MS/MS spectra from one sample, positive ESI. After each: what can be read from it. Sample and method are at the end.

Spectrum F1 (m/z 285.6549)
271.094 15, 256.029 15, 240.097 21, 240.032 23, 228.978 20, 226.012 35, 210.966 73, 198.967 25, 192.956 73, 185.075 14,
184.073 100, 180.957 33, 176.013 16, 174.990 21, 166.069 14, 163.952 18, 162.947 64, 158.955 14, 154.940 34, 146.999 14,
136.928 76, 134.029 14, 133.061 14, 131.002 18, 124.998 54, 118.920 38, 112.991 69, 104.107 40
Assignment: Formula: undetermined. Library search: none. RT 8.7 min.

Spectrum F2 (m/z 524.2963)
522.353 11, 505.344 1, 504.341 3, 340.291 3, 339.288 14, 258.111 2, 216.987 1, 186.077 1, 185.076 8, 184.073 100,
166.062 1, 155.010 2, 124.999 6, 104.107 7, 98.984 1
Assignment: A weak lead: PC 16:1;O, C24H46NO9P, [M+H]+. Estimated probability 0.67. RT 8.8 min.
Annotated peaks: 339.288 C21H39O3+ | 184.073 C5H15NO4P+ | 124.999 C2H6O4P+ | 104.107 C5H14NO+

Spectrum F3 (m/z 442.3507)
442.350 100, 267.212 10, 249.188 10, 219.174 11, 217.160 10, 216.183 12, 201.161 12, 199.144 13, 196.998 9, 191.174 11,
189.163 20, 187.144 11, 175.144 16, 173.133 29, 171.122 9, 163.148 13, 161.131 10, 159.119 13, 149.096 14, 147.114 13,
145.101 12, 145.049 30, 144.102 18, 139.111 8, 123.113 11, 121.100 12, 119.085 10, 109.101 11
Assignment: Small ions: 163.148 C12H19+, 161.131 C12H17+, 149.096 C10H13O+, 145.101 C11H13+, 144.102 C7H14NO2+, 119.085 C9H11+, 109.101 C8H13+. Formula: undetermined. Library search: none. RT 8.5 min.

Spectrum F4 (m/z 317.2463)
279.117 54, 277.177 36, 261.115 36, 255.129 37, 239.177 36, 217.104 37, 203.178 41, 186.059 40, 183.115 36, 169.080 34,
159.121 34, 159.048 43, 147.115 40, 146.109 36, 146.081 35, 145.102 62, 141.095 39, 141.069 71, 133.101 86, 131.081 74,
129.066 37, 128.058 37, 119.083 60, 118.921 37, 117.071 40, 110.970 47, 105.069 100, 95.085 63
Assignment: The ion is C21H33O2+. Some main peaks are unassigned, so the spectrum may be mixed. RT 10.3 min.

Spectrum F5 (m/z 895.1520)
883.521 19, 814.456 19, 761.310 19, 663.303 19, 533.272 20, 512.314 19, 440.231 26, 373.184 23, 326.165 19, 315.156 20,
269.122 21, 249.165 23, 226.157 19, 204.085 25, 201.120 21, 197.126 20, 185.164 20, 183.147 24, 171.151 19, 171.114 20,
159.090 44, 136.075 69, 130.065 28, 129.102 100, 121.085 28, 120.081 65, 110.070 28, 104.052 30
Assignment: Small ions: 159.090 C10H11N2+, 130.065 C9H8N+, 120.081 C8H10N+, 110.070 C5H8N3+. Possible markers: 159.090 (tryptophan immonium), 130.065 (indole methylene), 120.081 (phenylalanine immonium). Formula: undetermined. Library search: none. RT 7.6 min.

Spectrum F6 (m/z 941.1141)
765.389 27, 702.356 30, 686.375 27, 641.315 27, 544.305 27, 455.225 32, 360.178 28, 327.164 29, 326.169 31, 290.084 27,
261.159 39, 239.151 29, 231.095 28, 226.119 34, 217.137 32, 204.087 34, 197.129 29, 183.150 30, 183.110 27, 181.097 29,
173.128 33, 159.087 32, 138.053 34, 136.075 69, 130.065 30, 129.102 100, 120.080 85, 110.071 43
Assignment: Small ions: 130.065 C9H8N+, 120.080 C8H10N+. Possible markers: 130.065 (indole methylene), 120.080 (phenylalanine immonium). Formula: undetermined. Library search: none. RT 7.6 min.

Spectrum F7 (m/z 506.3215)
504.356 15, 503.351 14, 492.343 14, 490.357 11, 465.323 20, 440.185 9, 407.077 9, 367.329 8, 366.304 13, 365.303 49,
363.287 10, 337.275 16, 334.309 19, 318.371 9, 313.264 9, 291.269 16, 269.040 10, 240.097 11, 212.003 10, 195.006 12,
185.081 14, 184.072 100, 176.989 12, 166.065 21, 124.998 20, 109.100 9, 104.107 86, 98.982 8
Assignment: Ion formula probably C25H49NO7P+. Likely class: Glycerophospholipids. Estimated probability 0.80. RT 9.1 min.
Annotated peaks: 365.303 C23H41O3+ | 363.287 C23H39O3+ | 337.275 C24H35N+• | 334.309 C22H40NO+ | 291.269 C20H35O+ | 240.097 C8H19NO5P+ | 185.081 C9H13O4+ | 184.072 C5H15NO4P+ | 166.065 C12H8N+ | 104.107 C5H14NO+

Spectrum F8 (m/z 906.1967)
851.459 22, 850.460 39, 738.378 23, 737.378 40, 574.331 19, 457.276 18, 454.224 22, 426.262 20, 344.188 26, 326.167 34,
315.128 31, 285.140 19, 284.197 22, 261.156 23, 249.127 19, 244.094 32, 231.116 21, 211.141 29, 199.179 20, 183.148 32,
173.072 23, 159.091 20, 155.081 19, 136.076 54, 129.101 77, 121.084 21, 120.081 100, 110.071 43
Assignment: Small ions: 136.076 C8H10NO+, 120.081 C8H10N+. Possible markers: 136.076 (tyrosine immonium), 120.081 (phenylalanine immonium). Formula: undetermined. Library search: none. RT 7.7 min.

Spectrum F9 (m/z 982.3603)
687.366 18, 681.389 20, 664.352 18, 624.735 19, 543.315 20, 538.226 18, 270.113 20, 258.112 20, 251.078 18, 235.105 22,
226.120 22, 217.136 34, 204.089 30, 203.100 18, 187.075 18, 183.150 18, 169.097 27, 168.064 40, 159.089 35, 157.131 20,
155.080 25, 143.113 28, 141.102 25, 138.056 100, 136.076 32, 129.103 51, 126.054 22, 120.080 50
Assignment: Small ions: 120.080 C8H10N+. Possible markers: 120.080 (phenylalanine immonium). Formula: undetermined. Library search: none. RT 7.6 min.

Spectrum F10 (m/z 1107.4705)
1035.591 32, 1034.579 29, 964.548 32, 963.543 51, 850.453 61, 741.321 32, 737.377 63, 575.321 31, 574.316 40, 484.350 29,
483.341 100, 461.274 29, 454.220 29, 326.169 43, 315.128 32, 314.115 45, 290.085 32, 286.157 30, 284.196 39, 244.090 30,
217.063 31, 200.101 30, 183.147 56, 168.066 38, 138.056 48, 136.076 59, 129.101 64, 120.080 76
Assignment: Ion formula probably C51H71N12O12S2+. Estimated probability 0.65. RT 7.8 min.
Annotated peaks: 200.101 C8H14N3O3+ | 136.076 C8H10NO+ | 120.080 C8H10N+

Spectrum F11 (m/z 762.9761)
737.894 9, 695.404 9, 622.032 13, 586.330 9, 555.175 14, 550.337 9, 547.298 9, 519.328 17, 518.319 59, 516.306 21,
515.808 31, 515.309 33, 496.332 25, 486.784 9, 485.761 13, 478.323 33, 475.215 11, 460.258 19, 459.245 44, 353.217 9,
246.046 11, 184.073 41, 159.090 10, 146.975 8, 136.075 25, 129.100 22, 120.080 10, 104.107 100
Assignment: Small ions: 120.080 C8H10N+, 104.107 C5H14NO+. Possible markers: 104.107 (choline). Formula: undetermined. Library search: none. RT 8.7 min.

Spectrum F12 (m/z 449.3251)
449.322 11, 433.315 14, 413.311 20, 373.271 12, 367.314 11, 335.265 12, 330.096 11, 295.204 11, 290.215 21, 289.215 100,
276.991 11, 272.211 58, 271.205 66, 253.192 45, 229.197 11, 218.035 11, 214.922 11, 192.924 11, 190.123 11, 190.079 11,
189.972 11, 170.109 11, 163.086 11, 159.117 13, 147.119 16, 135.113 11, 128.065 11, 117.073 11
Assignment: Ion formula probably C27H45O5+. Some main peaks are unassigned, so the spectrum may be mixed. RT 7.7 min.

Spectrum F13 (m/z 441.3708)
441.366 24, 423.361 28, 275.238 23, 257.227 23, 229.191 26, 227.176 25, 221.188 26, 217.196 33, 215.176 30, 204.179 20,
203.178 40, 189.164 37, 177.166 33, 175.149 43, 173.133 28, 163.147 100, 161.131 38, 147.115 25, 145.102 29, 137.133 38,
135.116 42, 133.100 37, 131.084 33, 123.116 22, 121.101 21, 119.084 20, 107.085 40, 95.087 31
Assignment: The ion is C30H49O2+. RT 9.5 min.

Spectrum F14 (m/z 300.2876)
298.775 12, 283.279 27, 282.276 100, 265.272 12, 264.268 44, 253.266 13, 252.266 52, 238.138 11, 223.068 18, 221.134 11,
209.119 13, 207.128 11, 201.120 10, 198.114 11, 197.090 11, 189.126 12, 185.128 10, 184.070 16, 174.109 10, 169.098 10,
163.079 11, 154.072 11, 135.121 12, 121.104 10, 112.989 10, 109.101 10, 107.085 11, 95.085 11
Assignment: The ion is C18H38NO2+. Some main peaks are unassigned, so the spectrum may be mixed. RT 8.2 min.

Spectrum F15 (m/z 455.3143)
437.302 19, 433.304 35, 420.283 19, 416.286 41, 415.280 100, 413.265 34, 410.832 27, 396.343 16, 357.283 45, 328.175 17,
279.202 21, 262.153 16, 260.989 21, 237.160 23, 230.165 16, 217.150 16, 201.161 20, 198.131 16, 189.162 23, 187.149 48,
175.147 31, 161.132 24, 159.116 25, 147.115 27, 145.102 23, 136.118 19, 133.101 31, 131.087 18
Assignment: Ion formula probably C29H43O4+. Some main peaks are unassigned, so the spectrum may be mixed. RT 7.9 min.

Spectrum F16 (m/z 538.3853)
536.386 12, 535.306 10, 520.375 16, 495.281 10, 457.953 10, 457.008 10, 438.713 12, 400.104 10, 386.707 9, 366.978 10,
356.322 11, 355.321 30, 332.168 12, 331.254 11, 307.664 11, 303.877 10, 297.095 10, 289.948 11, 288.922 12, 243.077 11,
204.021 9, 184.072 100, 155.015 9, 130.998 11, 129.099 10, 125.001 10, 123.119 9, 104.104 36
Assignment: A weak lead: LPC 19:0, C27H56NO7P, [M+H]+. RT 9.8 min.

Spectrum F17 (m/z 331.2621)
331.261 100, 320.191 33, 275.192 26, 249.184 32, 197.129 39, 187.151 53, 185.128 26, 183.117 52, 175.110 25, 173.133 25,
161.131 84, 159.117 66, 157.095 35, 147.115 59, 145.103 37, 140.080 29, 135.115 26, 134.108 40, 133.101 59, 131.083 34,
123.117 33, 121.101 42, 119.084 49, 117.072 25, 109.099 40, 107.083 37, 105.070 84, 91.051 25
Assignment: The ion is C22H35O2+. Some main peaks are unassigned, so the spectrum may be mixed. RT 11.0 min.

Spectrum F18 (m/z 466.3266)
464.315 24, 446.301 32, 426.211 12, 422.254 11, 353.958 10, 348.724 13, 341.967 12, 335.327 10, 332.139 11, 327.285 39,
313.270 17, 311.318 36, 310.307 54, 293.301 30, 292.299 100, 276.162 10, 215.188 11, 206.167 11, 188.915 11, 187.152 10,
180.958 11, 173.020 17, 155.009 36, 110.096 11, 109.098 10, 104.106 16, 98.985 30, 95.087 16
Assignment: Probably LPE O-18:1, C23H48NO6P, as [M+H]+. RT 9.0 min.

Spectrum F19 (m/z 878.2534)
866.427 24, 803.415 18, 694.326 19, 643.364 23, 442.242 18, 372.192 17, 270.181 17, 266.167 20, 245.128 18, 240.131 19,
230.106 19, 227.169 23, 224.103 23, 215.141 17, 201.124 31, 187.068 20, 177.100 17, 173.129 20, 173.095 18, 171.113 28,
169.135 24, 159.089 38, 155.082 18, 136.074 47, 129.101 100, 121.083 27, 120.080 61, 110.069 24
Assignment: Small ions: 120.080 C8H10N+. Possible markers: 120.080 (phenylalanine immonium). Formula: undetermined. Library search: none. RT 7.6 min.

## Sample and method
Species: Mus musculus
Instrument: maXis
Preparation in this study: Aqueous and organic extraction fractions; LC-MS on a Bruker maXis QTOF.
Sample metadata: extract: aqueous
Title: Mouse dataset
Accession: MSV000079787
